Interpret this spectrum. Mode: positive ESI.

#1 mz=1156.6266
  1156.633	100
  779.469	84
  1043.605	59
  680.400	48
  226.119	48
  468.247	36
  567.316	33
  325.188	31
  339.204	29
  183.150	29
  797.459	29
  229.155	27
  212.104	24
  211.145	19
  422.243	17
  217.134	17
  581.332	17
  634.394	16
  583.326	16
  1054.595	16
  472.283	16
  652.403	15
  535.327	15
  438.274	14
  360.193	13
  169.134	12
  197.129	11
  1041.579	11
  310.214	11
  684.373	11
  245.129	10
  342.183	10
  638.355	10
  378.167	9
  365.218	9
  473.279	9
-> Small ions: 169.134 C9H17N2O+. It comes off at 350 s.

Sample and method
Source: Escherichia coli
Instrument: Orbitrap ID-X
Study design: Lasso peptide biosynthetic gene clusters were expressed in heterologous hosts (Burkholderia, Escherichia coli, Streptomyces coelicolor). Cultures were grown in different media and extracted with several methods, with empty-vector strains as controls.
Medium: LB
Method: Orbitrap ID-X LC-MS/MS
Extract: XAD resin
Project: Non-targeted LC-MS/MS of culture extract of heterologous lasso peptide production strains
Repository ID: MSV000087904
